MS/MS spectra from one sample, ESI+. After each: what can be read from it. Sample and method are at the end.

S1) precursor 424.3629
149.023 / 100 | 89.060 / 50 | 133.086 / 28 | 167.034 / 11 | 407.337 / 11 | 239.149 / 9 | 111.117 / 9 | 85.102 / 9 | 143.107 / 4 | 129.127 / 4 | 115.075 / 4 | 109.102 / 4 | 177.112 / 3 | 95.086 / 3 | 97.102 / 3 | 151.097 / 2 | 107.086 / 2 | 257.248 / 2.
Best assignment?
The ion is C22H50NO6+. Retention 10.9 min.

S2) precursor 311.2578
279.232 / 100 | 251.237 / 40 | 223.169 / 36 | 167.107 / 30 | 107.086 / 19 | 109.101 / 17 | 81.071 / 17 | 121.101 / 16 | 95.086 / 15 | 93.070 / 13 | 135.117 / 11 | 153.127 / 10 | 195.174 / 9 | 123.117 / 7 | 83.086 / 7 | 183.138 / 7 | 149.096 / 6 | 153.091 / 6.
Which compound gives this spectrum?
The ion is C19H35O3+. May be an in-source fragment. Confidence 1.00. Retention 11.1 min.
Fragment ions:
- 251.237: C17H31O+
- 223.169: C14H23O2+
- 195.174: C13H23O+
- 183.138: C11H19O2+
- 167.107: C10H15O2+
- 153.127: C10H17O+
- 153.091: C9H13O2+
- 149.096: C10H13O+
- 135.117: C10H15+
- 123.117: C9H15+
- 121.101: C9H13+
- 109.101: C8H13+
- 107.086: C8H11+
- 95.086: C7H11+
- 93.070: C7H9+
- 83.086: C6H11+
- 81.071: C6H9+

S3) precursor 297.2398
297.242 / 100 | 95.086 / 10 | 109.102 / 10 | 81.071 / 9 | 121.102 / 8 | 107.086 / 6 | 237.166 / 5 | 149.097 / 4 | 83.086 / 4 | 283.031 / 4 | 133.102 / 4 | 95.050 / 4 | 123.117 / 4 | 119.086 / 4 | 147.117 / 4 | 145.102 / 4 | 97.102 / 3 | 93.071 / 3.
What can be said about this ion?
The ion is C16H34NaO3+. This ion alone may not settle the call. Retention 10.9 min.

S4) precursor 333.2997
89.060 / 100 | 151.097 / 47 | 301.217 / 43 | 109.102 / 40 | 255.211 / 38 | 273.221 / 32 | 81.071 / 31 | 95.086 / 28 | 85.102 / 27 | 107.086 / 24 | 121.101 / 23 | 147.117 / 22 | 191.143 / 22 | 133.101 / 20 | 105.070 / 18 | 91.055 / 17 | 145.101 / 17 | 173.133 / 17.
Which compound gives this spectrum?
Ion C19H41O4+, likely [M+H]+ of C19H40O4; structure open. This scan alone may not settle the call. Confidence 0.92. Retention 10.9 min.
Ranked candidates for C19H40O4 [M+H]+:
- 1-[1-(1-decoxypropan-2-yloxy)propan-2-yloxy]propan-2-ol, CCCCCCCCCCOCC(C)OCC(C)OCC(C)O, p=23%
- 2-[2-(2-tridecoxyethoxy)ethoxy]ethanol, CCCCCCCCCCCCCOCCOCCOCCO, p=10%
- CC(CO)OCC(C)OCC(C)OC(C)(C)C(C)CC(C)(C)C, p=3%
- something else, p=64%
Fragment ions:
- 151.097: C6H15O4+
- 147.117: C11H15+
- 133.101: C10H13+
- 121.101: C9H13+
- 109.102: C8H13+
- 107.086: C8H11+
- 105.070: C8H9+
- 95.086: C7H11+
- 91.055: C7H7+
- 85.102: C6H13+
- 81.071: C6H9+

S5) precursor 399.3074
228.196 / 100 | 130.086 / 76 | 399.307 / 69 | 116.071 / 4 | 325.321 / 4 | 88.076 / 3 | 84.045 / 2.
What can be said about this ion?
The ion is C21H44NaO5+. This ion alone may not settle the call. Some main peaks are unassigned, so the spectrum may be mixed. Retention 11.1 min.

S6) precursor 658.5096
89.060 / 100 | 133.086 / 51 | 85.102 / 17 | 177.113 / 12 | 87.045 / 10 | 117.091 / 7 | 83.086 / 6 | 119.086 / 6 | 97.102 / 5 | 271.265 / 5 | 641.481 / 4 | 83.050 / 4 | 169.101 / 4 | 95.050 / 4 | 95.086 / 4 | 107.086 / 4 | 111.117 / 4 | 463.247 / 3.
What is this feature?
[M+NH4]+ of C33H68O11; a weak lead is C13-Alcohol-10-ethoxylate, CCCCCCCCCCCCCOCCOCCOCCOCCOCCOCCOCCOCCOCCOCCO or something close to it. Confidence 0.52. Retention 11.0 min.
Ranked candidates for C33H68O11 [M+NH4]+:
- C13-Alcohol-10-ethoxylate, CCCCCCCCCCCCCOCCOCCOCCOCCOCCOCCOCCOCCOCCOCCO, p=41%
- CC(C)CCCCCCCCCCOCCOCCOCCOCCOCCOCCOCCOCCOCCOCCO, p=5%
- something else, p=54%
Fragment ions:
- 271.265: C17H35O2+
- 177.113: C8H17O4+
- 133.086: C6H13O3+
- 119.086: C9H11+
- 117.091: C6H13O2+
- 97.102: C7H13+
- 89.060: C4H9O2+
- 87.045: C4H7O2+
- 85.102: C6H13+
- 83.086: C6H11+

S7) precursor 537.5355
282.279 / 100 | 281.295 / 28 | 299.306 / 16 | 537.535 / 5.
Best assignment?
[M+H]+ of C34H68N2O2; probably N-[2-(hexadecanoylamino)ethyl]hexadecanamide, CCCCCCCCCCCCCCCC(=O)NCCNC(=O)CCCCCCCCCCCCCCC or a near isomer. Confidence 0.73. Retention 11.0 min.
Ranked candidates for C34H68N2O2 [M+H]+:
- N-[2-(hexadecanoylamino)ethyl]hexadecanamide, CCCCCCCCCCCCCCCC(=O)NCCNC(=O)CCCCCCCCCCCCCCC, p=73%
- 2-hexyl-N-[2-(2-hexyldecanoylamino)ethyl]decanamide, CCCCCCCCC(CCCCCC)C(=O)NCCNC(=O)C(CCCCCC)CCCCCCCC, p=4%
- something else, p=23%
Fragment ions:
- 537.535: C34H69N2O2+ precursor
- 282.279: C18H36NO+
- 281.295: C18H37N2+

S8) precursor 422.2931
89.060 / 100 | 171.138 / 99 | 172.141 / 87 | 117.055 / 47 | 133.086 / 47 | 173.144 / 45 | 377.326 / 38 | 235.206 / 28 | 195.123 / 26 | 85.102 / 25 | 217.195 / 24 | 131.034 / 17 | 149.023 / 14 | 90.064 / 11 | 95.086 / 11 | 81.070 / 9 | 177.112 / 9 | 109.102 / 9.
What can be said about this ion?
Ion formula probably C21H44NO5S+. This scan alone may not settle the call. Confidence 0.74. Retention 11.1 min.
Fragment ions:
- 217.195: C16H25+
- 195.123: C8H19O5+
- 171.138: C10H19O2+
- 131.034: C5H7O4+
- 117.055: C5H9O3+
- 109.102: C8H13+
- 95.086: C7H11+
- 85.102: C6H13+
- 81.070: C6H9+

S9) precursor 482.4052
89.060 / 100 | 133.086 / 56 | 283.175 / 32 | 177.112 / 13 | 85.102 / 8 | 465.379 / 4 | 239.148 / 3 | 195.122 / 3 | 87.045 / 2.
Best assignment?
Ion C25H56NO7+, likely [M+NH4]+ of C25H52O7; structure open. Confidence 0.88. Retention 11.0 min.
Ranked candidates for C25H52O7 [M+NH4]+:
- CCCCCCCCCCCCCOCCOCCOCCOCCOCCOCCO, p=27%
- CCCCCCCCCCCC(C)OCCOCCOCCOCCOCCOCCO (in silico), p=8%
- something else, p=65%
Fragment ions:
- 283.175: C12H27O7+
- 85.102: C6H13+

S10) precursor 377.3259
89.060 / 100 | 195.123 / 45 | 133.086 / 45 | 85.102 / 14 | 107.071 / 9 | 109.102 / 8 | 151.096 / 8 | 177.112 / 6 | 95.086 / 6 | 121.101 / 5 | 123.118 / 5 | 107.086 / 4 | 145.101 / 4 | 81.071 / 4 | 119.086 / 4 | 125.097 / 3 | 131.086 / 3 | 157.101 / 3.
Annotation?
[M+H]+ of C21H44O5; a weak lead is 2-[2-[2-(2-tridecoxyethoxy)ethoxy]ethoxy]ethanol, CCCCCCCCCCCCCOCCOCCOCCOCCO or something close to it. Confidence 0.60. Retention 11.1 min.
Ranked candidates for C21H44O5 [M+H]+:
- 2-[2-[2-(2-tridecoxyethoxy)ethoxy]ethoxy]ethanol, CCCCCCCCCCCCCOCCOCCOCCOCCO, p=60%
- something else, p=40%
Fragment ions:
- 195.123: C8H19O5+
- 151.096: C6H15O4+
- 145.101: C11H13+
- 123.118: C9H15+
- 121.101: C9H13+
- 109.102: C8H13+
- 107.086: C8H11+
- 107.071: C4H11O3+
- 95.086: C7H11+
- 85.102: C6H13+

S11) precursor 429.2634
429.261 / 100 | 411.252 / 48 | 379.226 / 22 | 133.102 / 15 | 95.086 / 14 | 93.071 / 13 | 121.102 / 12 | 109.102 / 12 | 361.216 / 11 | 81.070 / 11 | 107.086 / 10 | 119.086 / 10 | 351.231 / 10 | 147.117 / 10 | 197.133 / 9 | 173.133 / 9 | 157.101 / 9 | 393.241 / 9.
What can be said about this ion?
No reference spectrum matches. No formula scored well. Small ions: 173.133 C13H17+, 157.101 C12H13+, 147.117 C11H15+, 133.102 C10H13+, 121.102 C9H13+, 119.086 C9H11+, 109.102 C8H13+, 107.086 C8H11+, 95.086 C7H11+, 93.071 C7H9+, 81.070 C6H9+. Retention 10.9 min.

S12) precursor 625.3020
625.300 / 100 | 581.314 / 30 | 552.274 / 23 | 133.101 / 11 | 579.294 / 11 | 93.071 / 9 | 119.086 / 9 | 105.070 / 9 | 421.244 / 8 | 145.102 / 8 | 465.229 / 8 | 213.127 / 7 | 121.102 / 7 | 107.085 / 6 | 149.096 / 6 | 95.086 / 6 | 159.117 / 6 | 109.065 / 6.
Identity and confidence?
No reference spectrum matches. No formula scored well. Precursor loses CO2 to 581.314. Small ions: 159.117 C12H15+, 149.096 C10H13O+, 145.102 C11H13+, 133.101 C10H13+, 121.102 C9H13+, 119.086 C9H11+, 109.065 C7H9O+, 105.070 C8H9+, 95.086 C7H11+, 93.071 C7H9+. Retention 10.9 min.

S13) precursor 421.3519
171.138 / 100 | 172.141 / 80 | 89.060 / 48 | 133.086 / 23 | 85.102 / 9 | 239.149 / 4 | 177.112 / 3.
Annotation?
Ion C23H49O6+, likely [M+H]+ of C23H48O6; structure open. Confidence 0.75. Retention 11.1 min.
Ranked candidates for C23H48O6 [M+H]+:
- 2-[2-[2-[2-(2-tridecoxyethoxy)ethoxy]ethoxy]ethoxy]ethanol, CCCCCCCCCCCCCOCCOCCOCCOCCOCCO, p=26%
- something else, p=74%
Fragment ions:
- 171.138: C10H19O2+
- 85.102: C6H13+

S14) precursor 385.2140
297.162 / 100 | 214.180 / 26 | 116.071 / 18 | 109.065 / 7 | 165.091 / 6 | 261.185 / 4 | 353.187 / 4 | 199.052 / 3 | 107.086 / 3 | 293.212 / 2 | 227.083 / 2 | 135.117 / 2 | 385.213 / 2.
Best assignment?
Ion formula probably C25H30NaO2+. This ion alone may not settle the call. Confidence 0.65. Retention 11.0 min.
Fragment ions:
- 385.213: C25H30NaO2+ precursor
- 261.185: C17H25O2+
- 165.091: C10H13O2+
- 109.065: C7H9O+

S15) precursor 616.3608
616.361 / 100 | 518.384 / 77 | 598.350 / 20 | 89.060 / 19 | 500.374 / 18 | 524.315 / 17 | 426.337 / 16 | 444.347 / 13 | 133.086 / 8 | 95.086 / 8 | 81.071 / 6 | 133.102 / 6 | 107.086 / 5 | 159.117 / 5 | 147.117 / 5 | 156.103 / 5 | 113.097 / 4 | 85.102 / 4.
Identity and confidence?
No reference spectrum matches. Tentative formulas, best first: C31H55NO9P+ (score 0.90, explains 93%). The first would be C31H54NO9P as [M+H]+. Assuming C31H55NO9P+: fragments: 524.315 C28H47NO6P+, 518.384 C31H52NO5+, 444.347 C28H46NO3+, 426.337 C28H44NO2+, 159.117 C12H15+, 156.103 C8H14NO2+, 147.117 C11H15+, 133.102 C10H13+, 113.097 C7H13O+, 107.086 C8H11+, 95.086 C7H11+, 85.102 C6H13+, 81.071 C6H9+. Precursor loses H3PO4 to 518.384. Retention 11.0 min.

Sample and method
Source given for the study: environmental samples
Mass spectrometer: Q Exactive
Preparation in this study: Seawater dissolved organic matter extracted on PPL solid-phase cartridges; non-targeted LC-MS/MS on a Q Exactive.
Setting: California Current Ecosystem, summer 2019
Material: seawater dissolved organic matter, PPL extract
Extract: PPL solid-phase extraction
Study: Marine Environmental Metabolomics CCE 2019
